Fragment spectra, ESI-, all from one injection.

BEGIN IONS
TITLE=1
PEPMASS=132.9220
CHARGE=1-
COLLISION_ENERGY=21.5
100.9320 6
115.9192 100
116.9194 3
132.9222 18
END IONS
Likely inorganic or metal-containing ion. A better scan would help confirm this. RT 795 s.

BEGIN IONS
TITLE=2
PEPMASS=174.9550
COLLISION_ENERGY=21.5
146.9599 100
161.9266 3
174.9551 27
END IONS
Likely inorganic or metal-containing ion. A better scan would help confirm this. RT 796 s.

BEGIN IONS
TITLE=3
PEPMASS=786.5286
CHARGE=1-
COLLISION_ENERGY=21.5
82.9262 5
89.0229 8
101.0225 6
119.0335 6
179.0541 6
219.2679 8
255.2324 23 C16H31O2-
279.2327 100 C18H31O2-
560.5037 10 C36H66NO3-
578.5104 7
740.5703 67
786.5295 83 precursor
END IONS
Best ion formula, uncertain: C42H77NO10P-. Likely class: Glycerophospholipids. RT 796 s.

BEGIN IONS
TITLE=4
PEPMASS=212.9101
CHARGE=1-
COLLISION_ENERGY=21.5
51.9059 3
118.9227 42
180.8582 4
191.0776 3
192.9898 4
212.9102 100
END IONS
Likely inorganic or metal-containing ion. A better scan would help confirm this. RT 796 s.

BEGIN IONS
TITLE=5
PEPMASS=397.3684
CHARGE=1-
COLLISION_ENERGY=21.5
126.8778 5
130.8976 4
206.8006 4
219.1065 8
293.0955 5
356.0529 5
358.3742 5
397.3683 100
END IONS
Best ion formula, uncertain: C25H49O3-. A better scan would help confirm this. RT 799 s.

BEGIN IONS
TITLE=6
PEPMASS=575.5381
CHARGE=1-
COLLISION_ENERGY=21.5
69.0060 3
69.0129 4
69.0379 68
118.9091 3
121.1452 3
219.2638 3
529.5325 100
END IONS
Likely inorganic or metal-containing ion. A better scan would help confirm this. RT 801 s.

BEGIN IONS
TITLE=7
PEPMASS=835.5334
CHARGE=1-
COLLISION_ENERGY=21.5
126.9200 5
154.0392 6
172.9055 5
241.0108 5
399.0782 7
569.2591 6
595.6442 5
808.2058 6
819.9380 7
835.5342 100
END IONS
Best ion formula, uncertain: C43H80O13P-. RT 801 s.

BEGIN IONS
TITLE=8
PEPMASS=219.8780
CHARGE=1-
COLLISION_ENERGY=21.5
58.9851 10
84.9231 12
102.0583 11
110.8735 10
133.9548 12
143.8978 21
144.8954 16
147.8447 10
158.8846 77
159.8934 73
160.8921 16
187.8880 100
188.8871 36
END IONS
Likely inorganic or metal-containing ion. RT 802 s.

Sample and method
Organism or sample type: Solanum lycopersicum
Instrument: Thermo Q Exactive Plus Orbitrap
Preparation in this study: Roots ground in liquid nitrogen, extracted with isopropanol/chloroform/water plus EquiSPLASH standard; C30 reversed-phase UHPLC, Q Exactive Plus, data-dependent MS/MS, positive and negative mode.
Strain: Moneymaker
Method: C30 reversed phase, negative mode
Treatment: hypoxia (48 h waterlogging)
Extract: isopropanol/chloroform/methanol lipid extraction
Material: roots
Data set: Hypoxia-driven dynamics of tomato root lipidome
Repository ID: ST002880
